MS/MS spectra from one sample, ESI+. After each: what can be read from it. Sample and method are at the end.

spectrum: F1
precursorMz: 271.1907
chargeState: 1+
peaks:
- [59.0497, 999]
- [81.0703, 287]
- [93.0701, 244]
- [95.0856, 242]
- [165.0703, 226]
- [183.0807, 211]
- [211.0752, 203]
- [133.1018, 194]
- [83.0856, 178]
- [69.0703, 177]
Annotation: Likely formula C15H26O4 ([M+H]+, ion C15H27O4+). RT 247 s.
Peaks:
- 133.1018: C10H13+
- 95.0856: C7H11+
- 93.0701: C7H9+
- 83.0856: C6H11+
- 81.0703: C6H9+
- 69.0703: C5H9+
- 59.0497: C3H7O+

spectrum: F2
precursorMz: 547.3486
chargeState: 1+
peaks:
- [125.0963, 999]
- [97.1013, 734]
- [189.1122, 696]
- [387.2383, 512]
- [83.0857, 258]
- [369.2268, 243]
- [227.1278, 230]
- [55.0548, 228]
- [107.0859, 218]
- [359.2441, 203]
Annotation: Likely formula C28H50O10 ([M+H]+, ion C28H51O10+). RT 275 s.
Peaks:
- 387.2383: C20H35O7+
- 369.2268: C20H33O6+
- 359.2441: C19H35O6+
- 227.1278: C12H19O4+
- 189.1122: C9H17O4+
- 125.0963: C8H13O+
- 107.0859: C8H11+
- 97.1013: C7H13+
- 83.0857: C6H11+
- 55.0548: C4H7+

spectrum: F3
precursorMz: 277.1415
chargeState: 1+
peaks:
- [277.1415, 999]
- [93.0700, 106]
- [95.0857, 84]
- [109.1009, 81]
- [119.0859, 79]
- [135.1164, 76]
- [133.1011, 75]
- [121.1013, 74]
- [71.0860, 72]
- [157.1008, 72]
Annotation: Likely formula C14H22O4 ([M+Na]+, ion C14H22NaO4+). This scan alone may not settle the call. RT 273 s.
Peaks:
- 277.1415: precursor
- 157.1008: C12H13+
- 135.1164: C10H15+
- 133.1011: C10H13+
- 121.1013: C9H13+
- 119.0859: C9H11+
- 109.1009: C8H13+
- 95.0857: C7H11+
- 93.0700: C7H9+
- 71.0860: C5H11+

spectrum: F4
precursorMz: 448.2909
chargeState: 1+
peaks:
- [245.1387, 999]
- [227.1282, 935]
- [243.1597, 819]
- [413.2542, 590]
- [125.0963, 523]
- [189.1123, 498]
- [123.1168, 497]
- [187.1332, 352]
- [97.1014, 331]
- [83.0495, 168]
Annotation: Tentative composition C22H42NO8+. RT 257 s.
Peaks:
- 413.2542: C22H37O7+ (loss of H2O + NH3)
- 245.1387: C12H21O5+
- 243.1597: C13H23O4+
- 227.1282: C12H19O4+
- 189.1123: C9H17O4+
- 187.1332: C10H19O3+
- 125.0963: C8H13O+
- 123.1168: C9H15+
- 97.1014: C7H13+
- 83.0495: C5H7O+

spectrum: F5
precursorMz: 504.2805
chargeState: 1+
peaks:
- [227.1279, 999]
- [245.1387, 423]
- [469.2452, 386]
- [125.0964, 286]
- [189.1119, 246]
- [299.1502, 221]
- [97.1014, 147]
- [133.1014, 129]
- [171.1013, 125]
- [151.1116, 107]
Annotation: Tentative composition C24H42NO10+. RT 252 s.
Peaks:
- 469.2452: C24H37O9+ (loss of H2O + NH3)
- 299.1502: C15H23O6+
- 245.1387: C12H21O5+
- 227.1279: C12H19O4+
- 189.1119: C9H17O4+
- 171.1013: C9H15O3+
- 151.1116: C10H15O+
- 133.1014: C10H13+
- 125.0964: C8H13O+
- 97.1014: C7H13+

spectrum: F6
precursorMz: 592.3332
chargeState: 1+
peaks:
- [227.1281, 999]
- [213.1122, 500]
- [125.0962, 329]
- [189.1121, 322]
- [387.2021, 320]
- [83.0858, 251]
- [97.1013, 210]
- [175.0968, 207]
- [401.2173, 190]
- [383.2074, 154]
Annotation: Tentative composition C28H50NO12+. RT 267 s.
Peaks:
- 401.2173: C20H33O8+
- 387.2021: C19H31O8+
- 383.2074: C20H31O7+
- 227.1281: C12H19O4+
- 213.1122: C11H17O4+
- 189.1121: C9H17O4+
- 175.0968: C8H15O4+
- 125.0962: C8H13O+
- 97.1013: C7H13+
- 83.0858: C6H11+

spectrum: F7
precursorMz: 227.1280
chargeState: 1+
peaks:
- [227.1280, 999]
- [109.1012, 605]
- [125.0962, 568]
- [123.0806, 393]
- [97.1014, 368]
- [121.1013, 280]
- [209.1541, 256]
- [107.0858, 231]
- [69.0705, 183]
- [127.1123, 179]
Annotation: Likely formula C12H18O4 ([M+H]+, ion C12H19O4+). RT 287 s.
Peaks:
- 227.1280: precursor
- 127.1123: C8H15O+
- 125.0962: C8H13O+
- 123.0806: C8H11O+
- 121.1013: C9H13+
- 109.1012: C8H13+
- 107.0858: C8H11+
- 97.1014: C7H13+
- 69.0705: C5H9+

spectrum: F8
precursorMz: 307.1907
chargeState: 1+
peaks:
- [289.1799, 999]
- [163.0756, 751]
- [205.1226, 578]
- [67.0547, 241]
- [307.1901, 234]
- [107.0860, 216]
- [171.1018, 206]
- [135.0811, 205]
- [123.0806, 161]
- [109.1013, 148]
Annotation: Tentatively the lipid FA 18:5;O2 (C18H26O4, [M+H]+). RT 260 s.
Peaks:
- 307.1901: precursor
- 289.1799: C18H25O3+ (loss of H2O)
- 205.1226: C13H17O2+
- 171.1018: C9H15O3+
- 163.0756: C10H11O2+
- 135.0811: C9H11O+
- 123.0806: C8H11O+
- 109.1013: C8H13+
- 107.0860: C8H11+
- 67.0547: C5H7+

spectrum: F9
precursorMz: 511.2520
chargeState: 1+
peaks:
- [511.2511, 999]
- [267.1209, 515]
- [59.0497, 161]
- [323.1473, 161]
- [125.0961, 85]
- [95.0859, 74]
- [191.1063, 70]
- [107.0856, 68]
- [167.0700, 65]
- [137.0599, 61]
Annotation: Tentative composition C24H40NaO10+. This scan alone may not settle the call. RT 242 s.
Peaks:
- 511.2511: precursor
- 323.1473: C15H24NaO6+
- 267.1209: C12H20NaO5+
- 191.1063: C12H15O2+
- 167.0700: C9H11O3+
- 137.0599: C8H9O2+
- 125.0961: C8H13O+
- 107.0856: C8H11+
- 95.0859: C7H11+
- 59.0497: C3H7O+

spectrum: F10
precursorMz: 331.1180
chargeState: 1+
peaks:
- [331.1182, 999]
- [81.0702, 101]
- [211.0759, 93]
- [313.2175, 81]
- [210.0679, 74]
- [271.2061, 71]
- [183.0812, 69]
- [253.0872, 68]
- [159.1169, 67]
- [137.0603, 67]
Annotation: Tentative composition C18H19O6+. RT 242 s.
Peaks:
- 331.1182: precursor
- 253.0872: C16H13O3+ (loss of C2H6O3)
- 211.0759: C14H11O2+
- 210.0679: C14H10O2+•
- 183.0812: C13H11O+
- 159.1169: C12H15+
- 137.0603: C8H9O2+
- 81.0702: C6H9+

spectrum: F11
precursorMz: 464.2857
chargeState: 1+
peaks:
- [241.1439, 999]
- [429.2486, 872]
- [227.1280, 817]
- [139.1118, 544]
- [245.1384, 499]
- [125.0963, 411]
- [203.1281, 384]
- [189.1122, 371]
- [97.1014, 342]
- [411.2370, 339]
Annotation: Tentative composition C22H42NO9+. RT 252 s.
Peaks:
- 429.2486: C22H37O8+ (loss of H2O + NH3)
- 245.1384: C12H21O5+
- 241.1439: C13H21O4+
- 227.1280: C12H19O4+
- 203.1281: C10H19O4+
- 189.1122: C9H17O4+
- 139.1118: C9H15O+
- 125.0963: C8H13O+
- 97.1014: C7H13+

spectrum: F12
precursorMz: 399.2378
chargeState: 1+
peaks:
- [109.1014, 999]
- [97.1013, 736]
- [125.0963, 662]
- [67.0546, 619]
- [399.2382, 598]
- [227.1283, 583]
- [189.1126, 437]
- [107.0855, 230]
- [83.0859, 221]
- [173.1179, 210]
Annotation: Likely formula C21H34O7 ([M+H]+, ion C21H35O7+). RT 300 s.
Peaks:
- 399.2382: precursor
- 227.1283: C12H19O4+
- 189.1126: C9H17O4+
- 173.1179: C9H17O3+
- 125.0963: C8H13O+
- 109.1014: C8H13+
- 107.0855: C8H11+
- 97.1013: C7H13+
- 83.0859: C6H11+
- 67.0546: C5H7+

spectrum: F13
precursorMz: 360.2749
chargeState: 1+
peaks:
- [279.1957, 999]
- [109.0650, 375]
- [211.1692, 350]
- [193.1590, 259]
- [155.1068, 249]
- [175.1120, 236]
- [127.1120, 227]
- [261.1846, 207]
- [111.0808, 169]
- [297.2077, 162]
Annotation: Likely formula C19H34O5 ([M+NH4]+, ion C19H38NO5+). This scan alone may not settle the call. RT 255 s.
Peaks:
- 279.1957: C17H27O3+ (loss of C2H11NO2)
- 261.1846: C17H25O2+ (loss of C2H13NO3)
- 211.1692: C13H23O2+
- 193.1590: C13H21O+
- 175.1120: C12H15O+
- 155.1068: C9H15O2+
- 127.1120: C8H15O+
- 111.0808: C7H11O+
- 109.0650: C7H9O+

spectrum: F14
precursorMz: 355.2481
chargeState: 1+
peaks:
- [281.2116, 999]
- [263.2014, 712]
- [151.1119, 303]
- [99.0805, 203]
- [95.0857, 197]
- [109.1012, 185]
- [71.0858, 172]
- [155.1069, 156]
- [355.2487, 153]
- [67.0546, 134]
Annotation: Likely formula C20H34O5 ([M+H]+, ion C20H35O5+). RT 269 s.
Peaks:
- 355.2487: precursor
- 281.2116: C17H29O3+ (loss of C3H6O2)
- 263.2014: C17H27O2+ (loss of C3H8O3)
- 155.1069: C9H15O2+
- 151.1119: C10H15O+
- 109.1012: C8H13+
- 99.0805: C6H11O+
- 95.0857: C7H11+
- 71.0858: C5H11+
- 67.0546: C5H7+

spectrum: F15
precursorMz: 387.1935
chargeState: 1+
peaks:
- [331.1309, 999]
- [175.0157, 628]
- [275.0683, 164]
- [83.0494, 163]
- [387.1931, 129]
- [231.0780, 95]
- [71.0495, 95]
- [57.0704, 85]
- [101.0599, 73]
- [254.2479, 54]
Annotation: Tentative composition C21H27N2O5+. RT 278 s.

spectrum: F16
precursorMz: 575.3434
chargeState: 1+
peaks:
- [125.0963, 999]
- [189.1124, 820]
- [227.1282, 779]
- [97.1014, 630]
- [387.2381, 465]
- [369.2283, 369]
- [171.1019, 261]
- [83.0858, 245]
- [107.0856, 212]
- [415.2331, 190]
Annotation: Tentative composition C29H51O11+. RT 280 s.
Peaks:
- 415.2331: C21H35O8+
- 387.2381: C20H35O7+
- 369.2283: C20H33O6+
- 227.1282: C12H19O4+
- 189.1124: C9H17O4+
- 171.1019: C9H15O3+
- 125.0963: C8H13O+
- 107.0856: C8H11+
- 97.1014: C7H13+
- 83.0858: C6H11+

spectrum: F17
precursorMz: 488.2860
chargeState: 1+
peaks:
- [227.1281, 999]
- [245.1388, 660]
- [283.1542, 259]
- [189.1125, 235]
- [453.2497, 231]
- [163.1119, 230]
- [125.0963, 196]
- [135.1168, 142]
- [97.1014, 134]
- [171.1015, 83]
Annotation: Tentative composition C24H42NO9+. Another ion of the same compound would help confirm this. RT 258 s.
Peaks:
- 453.2497: C24H37O8+ (loss of H2O + NH3)
- 283.1542: C15H23O5+
- 245.1388: C12H21O5+
- 227.1281: C12H19O4+
- 189.1125: C9H17O4+
- 171.1015: C9H15O3+
- 163.1119: C11H15O+
- 135.1168: C10H15+
- 125.0963: C8H13O+
- 97.1014: C7H13+

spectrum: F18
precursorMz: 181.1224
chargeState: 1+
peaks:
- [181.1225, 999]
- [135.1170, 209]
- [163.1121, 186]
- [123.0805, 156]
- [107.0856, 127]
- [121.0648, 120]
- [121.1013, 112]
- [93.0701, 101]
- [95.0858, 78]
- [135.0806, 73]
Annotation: Likely Dihydroactinidiolide, CC1(C)CCCC2(C)OC(=O)C=C12 (C11H16O2, [M+H]+). Class: Benzofurans. RT 235 s.
Candidates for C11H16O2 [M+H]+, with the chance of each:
- Dihydroactinidiolide, CC1(C)CCCC2(C)OC(=O)C=C12 (0.79)
- something else (0.21)
Peaks:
- 181.1225: precursor
- 163.1121: C11H15O+ (loss of H2O)
- 135.1170: C10H15+ (loss of CH2O2)
- 135.0806: C9H11O+ (loss of C2H6O)
- 123.0805: C8H11O+ (loss of C3H6O)
- 121.1013: C9H13+ (loss of C2H4O2)
- 121.0648: C8H9O+ (loss of C3H8O)
- 107.0856: C8H11+ (loss of C3H6O2)
- 95.0858: C7H11+ (loss of C4H6O2)
- 93.0701: C7H9+ (loss of C4H8O2)

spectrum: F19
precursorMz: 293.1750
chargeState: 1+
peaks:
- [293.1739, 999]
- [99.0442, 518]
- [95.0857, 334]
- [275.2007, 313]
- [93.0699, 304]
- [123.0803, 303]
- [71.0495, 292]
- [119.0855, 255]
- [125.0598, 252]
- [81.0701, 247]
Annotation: Ion formula C17H25O4+; adduct and structure open. This scan alone may not settle the call. RT 234 s.
Peaks:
- 293.1739: precursor
- 125.0598: C7H9O2+
- 123.0803: C8H11O+
- 119.0855: C9H11+
- 99.0442: C5H7O2+
- 95.0857: C7H11+
- 93.0699: C7H9+
- 81.0701: C6H9+
- 71.0495: C4H7O+

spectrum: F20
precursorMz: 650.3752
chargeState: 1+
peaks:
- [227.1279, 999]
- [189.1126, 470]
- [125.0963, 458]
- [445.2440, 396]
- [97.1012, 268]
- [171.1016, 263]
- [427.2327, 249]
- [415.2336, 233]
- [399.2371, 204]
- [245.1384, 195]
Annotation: Tentative composition C31H56NO13+. RT 272 s.
Peaks:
- 445.2440: C22H37O9+
- 427.2327: C22H35O8+
- 415.2336: C21H35O8+
- 399.2371: C21H35O7+
- 245.1384: C12H21O5+
- 227.1279: C12H19O4+
- 189.1126: C9H17O4+
- 171.1016: C9H15O3+
- 125.0963: C8H13O+
- 97.1012: C7H13+

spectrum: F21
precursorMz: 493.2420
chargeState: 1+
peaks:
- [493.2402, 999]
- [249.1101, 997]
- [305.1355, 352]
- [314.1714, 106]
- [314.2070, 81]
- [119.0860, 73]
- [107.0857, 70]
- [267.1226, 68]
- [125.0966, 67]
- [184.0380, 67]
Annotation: Tentative composition C24H38NaO9+. RT 258 s.
Peaks:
- 493.2402: precursor
- 305.1355: C15H22NaO5+
- 267.1226: C14H19O5+
- 249.1101: C12H18NaO4+
- 125.0966: C8H13O+
- 119.0860: C9H11+
- 107.0857: C8H11+

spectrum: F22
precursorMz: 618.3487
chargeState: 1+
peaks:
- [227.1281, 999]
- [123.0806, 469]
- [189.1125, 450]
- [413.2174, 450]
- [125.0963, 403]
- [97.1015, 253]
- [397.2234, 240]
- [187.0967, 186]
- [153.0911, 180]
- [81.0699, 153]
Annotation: Tentative composition C30H52NO12+. Another ion of the same compound would help confirm this. RT 279 s.
Peaks:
- 413.2174: C21H33O8+
- 397.2234: C21H33O7+
- 227.1281: C12H19O4+
- 189.1125: C9H17O4+
- 187.0967: C9H15O4+
- 153.0911: C9H13O2+
- 125.0963: C8H13O+
- 123.0806: C8H11O+
- 97.1015: C7H13+
- 81.0699: C6H9+

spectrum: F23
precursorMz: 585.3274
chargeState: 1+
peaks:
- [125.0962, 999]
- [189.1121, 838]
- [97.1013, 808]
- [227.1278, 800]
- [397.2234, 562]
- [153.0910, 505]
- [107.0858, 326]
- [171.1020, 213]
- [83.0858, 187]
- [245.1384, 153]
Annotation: Tentative composition C30H49O11+. RT 284 s.
Peaks:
- 397.2234: C21H33O7+
- 245.1384: C12H21O5+
- 227.1278: C12H19O4+
- 189.1121: C9H17O4+
- 171.1020: C9H15O3+
- 153.0910: C9H13O2+
- 125.0962: C8H13O+
- 107.0858: C8H11+
- 97.1013: C7H13+
- 83.0858: C6H11+

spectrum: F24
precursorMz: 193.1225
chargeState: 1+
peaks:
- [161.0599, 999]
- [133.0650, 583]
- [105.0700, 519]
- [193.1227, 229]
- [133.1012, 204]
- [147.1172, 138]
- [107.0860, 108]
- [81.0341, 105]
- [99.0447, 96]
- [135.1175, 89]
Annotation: Ion formula C12H17O2+; adduct and structure open. RT 242 s.
Peaks:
- 193.1227: precursor
- 147.1172: C11H15+ (loss of CH2O2)
- 135.1175: C10H15+ (loss of C2H2O2)
- 133.1012: C10H13+ (loss of C2H4O2)
- 133.0650: C9H9O+ (loss of C3H8O)
- 107.0860: C8H11+ (loss of C4H6O2)
- 105.0700: C8H9+ (loss of C4H8O2)
- 99.0447: C5H7O2+ (loss of C7H10)
- 81.0341: C5H5O+

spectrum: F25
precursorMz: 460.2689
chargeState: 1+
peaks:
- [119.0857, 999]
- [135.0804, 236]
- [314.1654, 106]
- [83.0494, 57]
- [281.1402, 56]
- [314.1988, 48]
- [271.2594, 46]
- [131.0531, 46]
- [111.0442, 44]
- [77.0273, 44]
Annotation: Tentative composition C26H38NO6+. This scan alone may not settle the call. RT 284 s.
Peaks:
- 135.0804: C9H11O+
- 119.0857: C9H11+
- 111.0442: C6H7O2+
- 83.0494: C5H7O+

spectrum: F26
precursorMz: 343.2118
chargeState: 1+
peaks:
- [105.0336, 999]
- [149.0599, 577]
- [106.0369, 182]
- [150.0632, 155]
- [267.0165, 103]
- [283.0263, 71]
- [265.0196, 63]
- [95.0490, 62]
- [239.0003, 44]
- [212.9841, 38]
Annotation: Likely formula C18H30O6 ([M+H]+, ion C18H31O6+). This scan alone may not settle the call. RT 296 s.
Peaks:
- 149.0599: C9H9O2+
- 105.0336: C7H5O+
- 95.0490: C6H7O+

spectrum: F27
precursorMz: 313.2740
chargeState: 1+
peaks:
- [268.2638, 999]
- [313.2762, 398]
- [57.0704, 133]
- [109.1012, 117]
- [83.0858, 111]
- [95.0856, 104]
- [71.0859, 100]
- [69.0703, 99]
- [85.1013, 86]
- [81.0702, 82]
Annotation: Ion formula C19H37O3+; adduct and structure open. RT 295 s.

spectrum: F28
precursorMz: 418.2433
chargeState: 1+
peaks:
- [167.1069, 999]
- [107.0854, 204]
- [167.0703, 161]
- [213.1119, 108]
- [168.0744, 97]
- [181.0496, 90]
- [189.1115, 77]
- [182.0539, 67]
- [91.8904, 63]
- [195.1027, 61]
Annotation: Tentative composition C20H36NO8+. RT 239 s.
Peaks:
- 213.1119: C11H17O4+
- 195.1027: C11H15O3+
- 189.1115: C9H17O4+
- 181.0496: C9H9O4+
- 167.1069: C10H15O2+
- 167.0703: C9H11O3+
- 107.0854: C8H11+

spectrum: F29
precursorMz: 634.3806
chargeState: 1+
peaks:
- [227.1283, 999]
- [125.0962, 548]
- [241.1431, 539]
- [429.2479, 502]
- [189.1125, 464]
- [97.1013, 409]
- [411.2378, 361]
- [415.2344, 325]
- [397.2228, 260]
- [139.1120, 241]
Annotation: Tentative composition C31H56NO12+. RT 293 s.
Peaks:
- 429.2479: C22H37O8+
- 415.2344: C21H35O8+
- 411.2378: C22H35O7+
- 397.2228: C21H33O7+
- 241.1431: C13H21O4+
- 227.1283: C12H19O4+
- 189.1125: C9H17O4+
- 139.1120: C9H15O+
- 125.0962: C8H13O+
- 97.1013: C7H13+

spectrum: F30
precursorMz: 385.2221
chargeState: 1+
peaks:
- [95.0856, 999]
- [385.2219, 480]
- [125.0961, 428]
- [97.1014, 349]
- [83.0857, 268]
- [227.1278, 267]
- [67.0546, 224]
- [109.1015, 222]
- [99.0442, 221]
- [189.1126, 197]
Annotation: Tentative composition C20H33O7+. This scan alone may not settle the call. RT 243 s.
Peaks:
- 385.2219: precursor
- 227.1278: C12H19O4+
- 189.1126: C9H17O4+
- 125.0961: C8H13O+
- 109.1015: C8H13+
- 99.0442: C5H7O2+
- 97.1014: C7H13+
- 95.0856: C7H11+
- 83.0857: C6H11+
- 67.0546: C5H7+

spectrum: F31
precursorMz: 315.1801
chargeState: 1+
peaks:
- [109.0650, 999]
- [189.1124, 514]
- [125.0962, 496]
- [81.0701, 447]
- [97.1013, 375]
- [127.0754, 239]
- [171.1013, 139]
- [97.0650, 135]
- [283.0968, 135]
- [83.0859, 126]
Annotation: Likely formula C16H26O6 ([M+H]+, ion C16H27O6+). RT 238 s.
Peaks:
- 189.1124: C9H17O4+
- 171.1013: C9H15O3+
- 127.0754: C7H11O2+
- 125.0962: C8H13O+
- 109.0650: C7H9O+
- 97.1013: C7H13+
- 97.0650: C6H9O+
- 83.0859: C6H11+
- 81.0701: C6H9+

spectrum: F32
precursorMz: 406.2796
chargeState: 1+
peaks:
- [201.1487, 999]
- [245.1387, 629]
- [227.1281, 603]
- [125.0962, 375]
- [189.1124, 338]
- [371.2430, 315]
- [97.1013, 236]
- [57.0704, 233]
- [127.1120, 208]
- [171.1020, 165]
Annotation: Tentative composition C20H40NO7+. RT 296 s.
Peaks:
- 371.2430: C20H35O6+ (loss of H2O + NH3)
- 245.1387: C12H21O5+
- 201.1487: C11H21O3+
- 189.1124: C9H17O4+
- 171.1020: C9H15O3+
- 127.1120: C8H15O+
- 125.0962: C8H13O+
- 97.1013: C7H13+
- 57.0704: C4H9+

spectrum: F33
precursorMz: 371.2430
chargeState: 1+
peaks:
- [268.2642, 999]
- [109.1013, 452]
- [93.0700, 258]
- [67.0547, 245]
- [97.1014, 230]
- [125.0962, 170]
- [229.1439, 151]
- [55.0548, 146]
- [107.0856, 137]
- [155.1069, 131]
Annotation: Tentative composition C20H35O6+. This scan alone may not settle the call. RT 292 s.
Peaks:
- 229.1439: C12H21O4+
- 155.1069: C9H15O2+
- 125.0962: C8H13O+
- 109.1013: C8H13+
- 107.0856: C8H11+
- 97.1014: C7H13+
- 93.0700: C7H9+
- 67.0547: C5H7+
- 55.0548: C4H7+

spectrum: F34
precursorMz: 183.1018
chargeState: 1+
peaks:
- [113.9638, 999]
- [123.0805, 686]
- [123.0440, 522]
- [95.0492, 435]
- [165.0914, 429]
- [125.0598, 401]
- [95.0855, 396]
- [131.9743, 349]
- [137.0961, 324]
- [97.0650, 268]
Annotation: Likely formula C10H14O3 ([M+H]+, ion C10H15O3+). RT 305 s.
Peaks:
- 165.0914: C10H13O2+ (loss of H2O)
- 137.0961: C9H13O+ (loss of CH2O2)
- 125.0598: C7H9O2+ (loss of C3H6O)
- 123.0805: C8H11O+ (loss of C2H4O2)
- 123.0440: C7H7O2+ (loss of C3H8O)
- 97.0650: C6H9O+ (loss of C4H6O2)
- 95.0855: C7H11+ (loss of C3H4O3)
- 95.0492: C6H7O+ (loss of C4H8O2)

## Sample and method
Species: Homo sapiens
Mass spectrometer: Q Exactive
Study design: Skin swabs from palms, back of hand and forehead were compared between people working in a pharmacy and people in a controlled environment. The study looks at possible drug contamination on skin.
This injection: material: skin swab
Project: Pharm vs Control Skin study
Keywords: Skin, Metabolomics, Drugs
